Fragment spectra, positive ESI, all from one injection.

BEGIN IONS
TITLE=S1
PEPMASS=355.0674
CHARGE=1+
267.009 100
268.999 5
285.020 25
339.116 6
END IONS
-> Likely siloxane background ion. A better scan would help confirm this. Observed at 58.9 min.

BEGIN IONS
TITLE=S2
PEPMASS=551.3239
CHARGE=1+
327.077 5 C18H16O4P+
383.140 30 C22H24O4P+
439.202 85 C26H32O4P+
495.265 100 C30H40O4P+ (C4H8 lost)
END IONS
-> Tentatively bis(2,4-ditert-butylphenyl) phenyl phosphate, CC(C)(C)c1ccc(OP(=O)(Oc2ccccc2)Oc2ccc(C(C)(C)C)cc2C(C)(C)C)c(C(C)(C)C)c1 (C34H47O4P, [M+H]+). Likely class: Organic phosphoric acids and derivatives. Observed at 59.0 min.
Candidates for C34H47O4P [M+H]+, with the chance of each: bis(2,4-ditert-butylphenyl) phenyl phosphate, CC(C)(C)c1ccc(OP(=O)(Oc2ccccc2)Oc2ccc(C(C)(C)C)cc2C(C)(C)C)c(C(C)(C)C)c1, p=0.55 | something else, p=0.45

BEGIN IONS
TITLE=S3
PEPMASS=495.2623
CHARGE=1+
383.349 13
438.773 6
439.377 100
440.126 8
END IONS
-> Composition C30H40O4P+; not identified further. A better scan would help confirm this. Some main peaks are unassigned, so the spectrum may be mixed. Observed at 59.0 min.

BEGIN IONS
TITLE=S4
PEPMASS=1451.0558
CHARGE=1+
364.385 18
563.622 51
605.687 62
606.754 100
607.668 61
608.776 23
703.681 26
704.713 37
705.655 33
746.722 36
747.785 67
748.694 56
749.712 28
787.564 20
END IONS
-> Tentative composition C79H154NO17P2+. A better scan would help confirm this. Some main peaks are unassigned, so the spectrum may be mixed. Observed at 59.1 min.

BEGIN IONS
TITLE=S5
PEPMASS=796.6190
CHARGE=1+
183.992 71 C7H5O4P+•
655.615 100 C41H84O3P+
736.612 20 C45H85O5P+•
737.593 11
752.601 6
END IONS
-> Tentative composition C46H87NO7P+. A better scan would help confirm this. Observed at 59.1 min.

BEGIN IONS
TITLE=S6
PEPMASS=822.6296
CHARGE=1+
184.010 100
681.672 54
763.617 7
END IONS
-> Tentative composition C48H89NO7P+. A better scan would help confirm this. Some main peaks are unassigned, so the spectrum may be mixed. Observed at 59.1 min.

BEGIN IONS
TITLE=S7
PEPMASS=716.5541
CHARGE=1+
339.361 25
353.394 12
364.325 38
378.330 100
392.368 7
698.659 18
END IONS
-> Tentative composition C40H79NO7P+. A better scan would help confirm this. Observed at 59.2 min.

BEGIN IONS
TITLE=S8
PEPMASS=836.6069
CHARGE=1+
146.981 100 C2H5NaO4P+
184.073 32
467.252 7 C23H41NaO6P+
631.564 52
653.546 89
777.537 20 C43H79NaO8P+ (C3H9N lost)
836.619 7 C46H88NNaO8P+ (precursor)
END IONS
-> Ion C46H88NNaO8P+, likely [M+Na]+ of C46H88NO8P; structure open. Likely class: Glycerophospholipids. A better scan would help confirm this. Observed at 59.3 min.

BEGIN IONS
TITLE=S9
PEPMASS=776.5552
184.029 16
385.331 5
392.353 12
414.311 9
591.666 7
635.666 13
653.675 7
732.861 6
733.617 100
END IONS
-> Tentative composition C45H79NO7P+. A better scan would help confirm this. Some main peaks are unassigned, so the spectrum may be mixed. Observed at 59.5 min.

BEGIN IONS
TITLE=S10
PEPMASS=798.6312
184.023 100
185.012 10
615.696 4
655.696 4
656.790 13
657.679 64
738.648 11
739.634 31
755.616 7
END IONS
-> Tentative composition C46H89NO7P+. A better scan would help confirm this. Observed at 59.6 min.

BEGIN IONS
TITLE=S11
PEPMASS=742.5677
146.981 7
184.073 48 C5H15NO4P+
325.273 13 C20H37O3+
337.273 21 C21H37O3+
339.288 100 C21H39O3+
353.304 65 C22H41O3+
365.304 9 C23H41O3+
367.319 8 C23H43O3+
379.319 17 C24H43O3+
390.276 11 C20H41NO4P+
404.291 18 C21H43NO4P+
537.522 12 C35H69O3+
683.496 35 C39H72O7P+ (C3H9N lost)
742.568 12 C42H81NO7P+ (precursor)
END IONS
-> Tentative composition C42H81NO7P+. Observed at 59.7 min.

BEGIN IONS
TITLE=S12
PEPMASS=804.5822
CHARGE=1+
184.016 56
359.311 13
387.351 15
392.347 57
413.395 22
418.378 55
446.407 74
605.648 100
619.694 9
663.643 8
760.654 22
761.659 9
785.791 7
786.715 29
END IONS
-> Composition C47H83NO7P+; not identified further. A better scan would help confirm this. Observed at 59.8 min.

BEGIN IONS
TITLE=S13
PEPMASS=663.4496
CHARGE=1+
439.202 14 C26H32O4P+
495.264 100 C30H40O4P+
551.327 72 C34H48O4P+
607.389 20 C38H56O4P+ (C4H8 lost)
END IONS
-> [M+H]+ of C42H63O4P; probably Tris(2,4-di-tert-butylphenyl)phosphate, CC(C)(C)c1ccc(OP(=O)(Oc2ccc(C(C)(C)C)cc2C(C)(C)C)Oc2ccc(C(C)(C)C)cc2C(C)(C)C)c(C(C)(C)C)c1 or a near isomer. Observed at 59.9 min.
Candidates for C42H63O4P [M+H]+, with the chance of each: Tris(2,4-di-tert-butylphenyl)phosphate, CC(C)(C)c1ccc(OP(=O)(Oc2ccc(C(C)(C)C)cc2C(C)(C)C)Oc2ccc(C(C)(C)C)cc2C(C)(C)C)c(C(C)(C)C)c1, p=0.40 | tris(3,5-ditert-butylphenyl) phosphate, CC(C)(C)c1cc(OP(=O)(Oc2cc(C(C)(C)C)cc(C(C)(C)C)c2)Oc2cc(C(C)(C)C)cc(C(C)(C)C)c2)cc(C(C)(C)C)c1, p=0.04 | something else, p=0.56

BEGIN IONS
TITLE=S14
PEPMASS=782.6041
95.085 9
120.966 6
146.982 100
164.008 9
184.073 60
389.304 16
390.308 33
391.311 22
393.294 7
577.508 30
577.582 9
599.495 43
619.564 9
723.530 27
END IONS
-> Tentative composition C45H85NO7P+. A better scan would help confirm this. Observed at 60.2 min.

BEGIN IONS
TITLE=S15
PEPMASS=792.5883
146.981 4
184.073 98 C5H15NO4P+
185.077 17
186.077 15
308.330 5 C21H42N+
361.273 13 C23H37O3+
387.288 100 C25H39O3+
406.307 20 C21H45NO4P+
432.323 5 C23H47NO4P+
607.555 5
651.530 6
668.595 5 C44H78NO3+
733.512 12 C43H74O7P+ (C3H9N lost)
END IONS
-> Tentative composition C46H83NO7P+. Likely class: Glycerophospholipids. Observed at 60.2 min.

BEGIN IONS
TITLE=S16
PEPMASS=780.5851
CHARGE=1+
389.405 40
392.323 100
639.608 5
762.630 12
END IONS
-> Composition C45H83NO7P+; not identified further. A better scan would help confirm this. Observed at 60.4 min.

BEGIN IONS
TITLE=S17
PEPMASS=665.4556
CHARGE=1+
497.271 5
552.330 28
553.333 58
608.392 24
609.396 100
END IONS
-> Tentative composition C42H64O4P+. The selected precursor is its M+2 isotope peak. Observed at 60.4 min.

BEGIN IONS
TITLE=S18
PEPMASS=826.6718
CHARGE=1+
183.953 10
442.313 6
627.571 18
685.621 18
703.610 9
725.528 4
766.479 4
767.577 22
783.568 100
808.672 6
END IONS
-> Tentative composition C48H92NO9+. Some main peaks are unassigned, so the spectrum may be mixed. Observed at 60.6 min.

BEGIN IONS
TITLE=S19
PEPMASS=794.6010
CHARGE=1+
95.085 5 C7H11+
109.101 4 C8H13+
121.101 5 C9H13+
135.117 4 C10H15+
146.982 100 C2H5NaO4P+
184.073 41
279.268 5 C19H35O+
307.299 30 C21H39O+
589.554 19
611.536 18
735.528 74 C41H77NaO7P+ (C3H9N lost)
736.531 18
794.604 9 C44H86NNaO7P+ (precursor)
END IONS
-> Tentatively the lipid PC O-36:2 (C44H86NO7P, [M+Na]+). Observed at 60.8 min.

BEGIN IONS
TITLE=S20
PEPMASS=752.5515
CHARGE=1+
95.085 9 C7H11+
120.966 50
121.101 9 C9H13+
135.116 10 C10H15+
145.998 11 C2H6NNaO3P+
164.008 85 C2H8NNaO4P+
307.299 39 C21H39O+
414.274 7
441.237 31 C21H39NaO6P+
445.268 8
589.554 34
611.536 30 C39H72NaO3+
709.512 100 C39H75NaO7P+ (C2H5N lost)
752.554 12 C41H80NNaO7P+ (precursor)
END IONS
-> Likely the lipid PE O-36:2 (C41H80NO7P, [M+Na]+). This ion alone may not settle the call. Observed at 60.9 min.

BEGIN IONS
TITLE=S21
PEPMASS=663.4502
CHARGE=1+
439.202 13 C26H32O4P+
495.264 100 C30H40O4P+
551.327 74 C34H48O4P+
607.389 23 C38H56O4P+ (C4H8 lost)
END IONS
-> [M+H]+ of C42H63O4P; probably Tris(2,4-di-tert-butylphenyl)phosphate, CC(C)(C)c1ccc(OP(=O)(Oc2ccc(C(C)(C)C)cc2C(C)(C)C)Oc2ccc(C(C)(C)C)cc2C(C)(C)C)c(C(C)(C)C)c1 or a near isomer. Likely class: Organic phosphoric acids and derivatives. Observed at 60.9 min.
Candidates for C42H63O4P [M+H]+, with the chance of each: Tris(2,4-di-tert-butylphenyl)phosphate, CC(C)(C)c1ccc(OP(=O)(Oc2ccc(C(C)(C)C)cc2C(C)(C)C)Oc2ccc(C(C)(C)C)cc2C(C)(C)C)c(C(C)(C)C)c1, p=0.40 | tris(3,5-ditert-butylphenyl) phosphate, CC(C)(C)c1cc(OP(=O)(Oc2cc(C(C)(C)C)cc(C(C)(C)C)c2)Oc2cc(C(C)(C)C)cc(C(C)(C)C)c2)cc(C(C)(C)C)c1, p=0.04 | something else, p=0.56

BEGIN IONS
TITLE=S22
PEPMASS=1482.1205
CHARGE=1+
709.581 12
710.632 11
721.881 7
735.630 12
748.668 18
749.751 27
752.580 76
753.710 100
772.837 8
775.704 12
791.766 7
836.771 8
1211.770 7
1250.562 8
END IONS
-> Tentative composition C82H160N2NaO14P2+. This ion alone may not settle the call. Some main peaks are unassigned, so the spectrum may be mixed. Observed at 61.0 min.

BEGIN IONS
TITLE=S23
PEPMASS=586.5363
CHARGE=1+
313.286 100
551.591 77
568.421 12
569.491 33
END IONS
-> Composition C35H72NO5+; not identified further. A better scan would help confirm this. Some main peaks are unassigned, so the spectrum may be mixed. Observed at 61.1 min.

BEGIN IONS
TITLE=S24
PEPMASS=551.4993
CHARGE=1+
95.085 34 C7H11+
97.101 11 C7H13+
109.101 25 C8H13+
111.116 4 C8H15+
123.116 15 C9H15+
125.132 3 C9H17+
137.132 8 C10H17+
151.148 3 C11H19+
165.163 3 C12H21+
221.226 5 C16H29+
239.236 25 C16H31O+
439.202 3
495.264 6
551.502 100 C35H67O4+ (precursor)
END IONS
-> Composition C35H67O4+; not identified further. Likely class: Glycerolipids. Observed at 61.1 min.

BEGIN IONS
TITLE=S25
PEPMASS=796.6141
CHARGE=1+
146.981 55 C2H5NaO4P+
184.073 41
591.569 48
592.573 7
613.551 24
737.544 100 C41H79NaO7P+ (C3H9N lost)
738.547 16
796.616 12 C44H88NNaO7P+ (precursor)
END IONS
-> Tentative composition C44H88NNaO7P+. Likely class: Glycerophospholipids. Observed at 61.2 min.

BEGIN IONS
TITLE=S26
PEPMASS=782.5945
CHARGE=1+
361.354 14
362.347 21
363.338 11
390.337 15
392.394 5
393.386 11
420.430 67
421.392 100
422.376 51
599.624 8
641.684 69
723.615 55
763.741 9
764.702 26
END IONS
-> Tentative composition C45H83NO7P+. The selected precursor is its M+2 isotope peak. Observed at 61.3 min.

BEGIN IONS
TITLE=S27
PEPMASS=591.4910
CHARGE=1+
93.069 5 C7H9+
95.085 20 C7H11+
97.100 14 C7H13+
109.101 16 C8H13+
111.116 6 C8H15+
121.101 9 C9H13+
123.116 7 C9H15+
135.116 9 C10H15+
149.132 6 C11H17+
282.277 7
310.309 11
313.272 35 C19H37O3+
335.255 5 C19H36NaO3+
591.496 100 C35H68NaO5+ (precursor)
END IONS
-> Tentative composition C35H68NaO5+. Observed at 61.3 min.

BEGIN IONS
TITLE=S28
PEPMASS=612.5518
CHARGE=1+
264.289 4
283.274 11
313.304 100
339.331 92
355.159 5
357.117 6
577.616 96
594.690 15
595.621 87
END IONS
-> Tentative composition C37H74NO5+. A better scan would help confirm this. Some main peaks are unassigned, so the spectrum may be mixed. Observed at 61.4 min.

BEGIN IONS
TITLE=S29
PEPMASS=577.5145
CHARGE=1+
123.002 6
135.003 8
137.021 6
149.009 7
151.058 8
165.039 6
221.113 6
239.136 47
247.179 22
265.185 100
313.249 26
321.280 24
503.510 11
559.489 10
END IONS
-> Composition C37H69O4+; not identified further. A better scan would help confirm this. Observed at 61.4 min.

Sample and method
Organism: Homo sapiens
Acquired on: LTQ Orbitrap Velos
Material: Calu-3 2B4 cells
Method: lipidomics, positive mode
Treatment: MERS-CoV delta35 mutant infection
Time: 0 hours
Title: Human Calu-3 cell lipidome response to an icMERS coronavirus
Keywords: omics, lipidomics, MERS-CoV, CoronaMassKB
